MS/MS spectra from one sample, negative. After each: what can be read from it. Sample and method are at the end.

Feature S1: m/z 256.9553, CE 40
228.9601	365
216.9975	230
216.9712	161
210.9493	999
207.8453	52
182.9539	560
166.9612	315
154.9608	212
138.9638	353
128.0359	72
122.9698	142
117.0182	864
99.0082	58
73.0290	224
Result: Likely inorganic or metal-containing ion. The spectrum may be mixed. Retention 2.8 min.

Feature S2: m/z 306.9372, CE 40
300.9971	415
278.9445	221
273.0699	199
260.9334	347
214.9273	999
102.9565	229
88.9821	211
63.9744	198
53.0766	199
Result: Likely inorganic or metal-containing ion. The spectrum may be mixed. Retention 2.8 min.

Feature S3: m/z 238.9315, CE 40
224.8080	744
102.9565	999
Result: Likely inorganic or metal-containing ion. A better scan would help confirm this. The spectrum may be mixed. Retention 2.8 min.

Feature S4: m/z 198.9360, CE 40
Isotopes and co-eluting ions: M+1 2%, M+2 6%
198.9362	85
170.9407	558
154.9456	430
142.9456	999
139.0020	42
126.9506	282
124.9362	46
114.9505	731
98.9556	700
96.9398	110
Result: Likely inorganic or metal-containing ion. Retention 2.8 min.

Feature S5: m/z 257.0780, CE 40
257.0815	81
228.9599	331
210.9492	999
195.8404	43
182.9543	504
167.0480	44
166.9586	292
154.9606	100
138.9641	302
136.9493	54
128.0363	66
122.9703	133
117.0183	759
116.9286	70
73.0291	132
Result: Likely inorganic or metal-containing ion. A better scan would help confirm this. The spectrum may be mixed. Retention 2.8 min.

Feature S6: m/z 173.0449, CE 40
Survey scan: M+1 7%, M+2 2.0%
173.0449	580	C7H9O5- precursor
155.0359	72
154.9465	759
131.0828	79
129.0546	206	C6H9O3-
128.9635	162
128.9477	75
128.8770	179
116.9464	134
113.0234	999	C5H5O3-
111.0438	105	C6H7O2-
111.0086	64	C5H3O3-
100.9527	65
99.0440	109	C5H7O2-
85.0284	130	C4H5O2-
75.0077	129	C2H3O3-
67.0541	385	C5H7-
59.0130	68	C2H3O2-
Result: Best ion formula, uncertain: C7H9O5-. Retention 2.9 min.

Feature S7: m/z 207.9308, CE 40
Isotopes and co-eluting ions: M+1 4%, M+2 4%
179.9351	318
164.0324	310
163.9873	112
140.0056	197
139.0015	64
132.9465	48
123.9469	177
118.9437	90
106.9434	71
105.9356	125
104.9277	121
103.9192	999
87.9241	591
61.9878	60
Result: Likely inorganic or metal-containing ion. Retention 2.9 min.

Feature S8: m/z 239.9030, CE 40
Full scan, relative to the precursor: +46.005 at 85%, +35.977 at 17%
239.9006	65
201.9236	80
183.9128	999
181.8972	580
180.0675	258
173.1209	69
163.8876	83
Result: Likely inorganic or metal-containing ion. Retention 2.9 min.

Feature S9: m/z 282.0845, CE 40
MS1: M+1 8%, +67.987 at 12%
282.0851	471	C10H12N5O5- precursor
150.0413	999	C5H4N5O-
133.0147	281
117.0195	200
108.0196	85	C4H2N3O-
Result: [M-H]- of C10H13N5O5; a weak lead is Guanosine, Nc1nc2c(ncn2C2OC(CO)C(O)C2O)c(=O)[nH]1 or something close to it. Retention 2.9 min.
Possible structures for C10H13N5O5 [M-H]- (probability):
Guanosine, Nc1nc2c(ncn2C2OC(CO)C(O)C2O)c(=O)[nH]1 0.21
Crotonoside, Nc1nc(O)nc2c1ncn2C1OC(CO)C(O)C1O 0.03
something else 0.76

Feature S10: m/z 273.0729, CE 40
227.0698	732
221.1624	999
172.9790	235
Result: Best ion formula, uncertain: C10H13N2O7-. Some main peaks are unassigned, so the spectrum may be mixed. The spectrum may be mixed. Retention 2.9 min.

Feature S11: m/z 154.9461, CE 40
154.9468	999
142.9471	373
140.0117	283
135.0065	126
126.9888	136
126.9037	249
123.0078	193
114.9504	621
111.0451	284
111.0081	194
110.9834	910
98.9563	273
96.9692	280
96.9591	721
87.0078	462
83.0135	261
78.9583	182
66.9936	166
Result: Unassigned. The spectrum may be mixed. Retention 2.9 min.

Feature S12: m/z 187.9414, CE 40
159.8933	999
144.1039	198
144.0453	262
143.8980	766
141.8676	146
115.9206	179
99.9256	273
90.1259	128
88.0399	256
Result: Likely inorganic or metal-containing ion. The spectrum may be mixed. Retention 2.9 min.

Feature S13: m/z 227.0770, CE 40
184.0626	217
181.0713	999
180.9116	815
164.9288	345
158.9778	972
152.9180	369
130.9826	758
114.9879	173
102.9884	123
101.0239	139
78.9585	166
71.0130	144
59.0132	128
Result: Best ion formula, uncertain: C7H15O8-. A better scan would help confirm this. Some main peaks are unassigned, so the spectrum may be mixed. The spectrum may be mixed. Retention 2.9 min.

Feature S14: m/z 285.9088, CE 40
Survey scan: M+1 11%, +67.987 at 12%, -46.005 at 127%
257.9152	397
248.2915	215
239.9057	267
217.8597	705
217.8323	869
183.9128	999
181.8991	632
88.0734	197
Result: Likely inorganic or metal-containing ion. Retention 2.9 min.

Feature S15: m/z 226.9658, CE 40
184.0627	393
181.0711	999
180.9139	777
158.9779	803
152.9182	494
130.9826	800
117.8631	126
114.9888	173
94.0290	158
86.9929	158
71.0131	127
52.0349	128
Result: Likely inorganic or metal-containing ion. A better scan would help confirm this. The spectrum may be mixed. Retention 2.9 min.

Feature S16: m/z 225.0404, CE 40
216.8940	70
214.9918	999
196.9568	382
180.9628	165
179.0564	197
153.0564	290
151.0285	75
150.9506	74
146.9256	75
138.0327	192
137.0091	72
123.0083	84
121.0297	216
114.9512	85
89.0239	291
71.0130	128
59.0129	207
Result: Best ion formula, uncertain: C10H9O6-. Another ion of the same compound would help confirm this. Some main peaks are unassigned, so the spectrum may be mixed. The spectrum may be mixed. Retention 2.9 min.

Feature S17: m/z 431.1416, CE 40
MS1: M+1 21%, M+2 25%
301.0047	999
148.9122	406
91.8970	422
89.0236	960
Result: Best ion formula, uncertain: C15H27O14-. A better scan would help confirm this. Retention 2.9 min.

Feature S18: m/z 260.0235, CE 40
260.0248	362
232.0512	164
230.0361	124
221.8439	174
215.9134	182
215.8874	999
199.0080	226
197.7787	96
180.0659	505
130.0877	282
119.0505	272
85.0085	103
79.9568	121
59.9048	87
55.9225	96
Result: Composition C9H10NO6S-; not identified further. A better scan would help confirm this. The spectrum may be mixed. Retention 2.9 min.

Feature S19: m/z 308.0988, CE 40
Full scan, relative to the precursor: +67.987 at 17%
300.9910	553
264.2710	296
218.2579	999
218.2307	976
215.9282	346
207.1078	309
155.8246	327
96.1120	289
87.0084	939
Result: Best ion formula, uncertain: C11H18NO9-. A better scan would help confirm this. Some main peaks are unassigned, so the spectrum may be mixed. Retention 2.9 min.

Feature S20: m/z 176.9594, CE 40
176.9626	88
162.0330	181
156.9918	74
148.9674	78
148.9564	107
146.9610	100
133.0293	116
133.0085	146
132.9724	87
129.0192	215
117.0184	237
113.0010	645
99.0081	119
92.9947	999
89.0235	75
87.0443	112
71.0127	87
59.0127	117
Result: Unassigned. The spectrum may be mixed. Retention 2.9 min.

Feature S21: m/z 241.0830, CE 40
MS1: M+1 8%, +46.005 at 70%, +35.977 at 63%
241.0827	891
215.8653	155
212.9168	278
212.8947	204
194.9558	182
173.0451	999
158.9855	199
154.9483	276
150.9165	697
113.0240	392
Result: Likely inorganic or metal-containing ion. A better scan would help confirm this. Retention 2.9 min.

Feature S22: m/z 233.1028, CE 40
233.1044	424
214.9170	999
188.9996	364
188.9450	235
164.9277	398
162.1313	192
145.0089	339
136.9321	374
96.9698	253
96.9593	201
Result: Likely inorganic or metal-containing ion. A better scan would help confirm this. The spectrum may be mixed. Retention 2.9 min.

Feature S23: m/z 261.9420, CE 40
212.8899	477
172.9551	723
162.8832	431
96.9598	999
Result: Likely inorganic or metal-containing ion. Retention 2.9 min.

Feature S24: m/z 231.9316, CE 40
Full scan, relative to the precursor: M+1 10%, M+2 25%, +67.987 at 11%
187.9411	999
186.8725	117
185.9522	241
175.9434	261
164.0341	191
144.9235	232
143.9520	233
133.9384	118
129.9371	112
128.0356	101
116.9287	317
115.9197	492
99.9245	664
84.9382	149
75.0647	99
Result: Likely inorganic or metal-containing ion. Retention 2.9 min.

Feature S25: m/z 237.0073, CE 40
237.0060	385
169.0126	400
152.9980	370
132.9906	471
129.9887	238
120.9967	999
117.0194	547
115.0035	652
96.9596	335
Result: Composition C7H9O7S-; not identified further. A better scan would help confirm this. The spectrum may be mixed. Retention 2.9 min.

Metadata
Species: Triticum aestivum
Mass spectrometer: Thermo Q Exactive HF-X Orbitrap
Preparation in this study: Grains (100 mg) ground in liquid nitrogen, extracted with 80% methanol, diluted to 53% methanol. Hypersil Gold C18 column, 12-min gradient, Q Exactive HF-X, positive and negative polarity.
Strain: Zhengmai 7698
Method: negative polarity, C18
Material: grain
Extract: 80% methanol
Sample metadata: sample source: wheat grains
Dataset: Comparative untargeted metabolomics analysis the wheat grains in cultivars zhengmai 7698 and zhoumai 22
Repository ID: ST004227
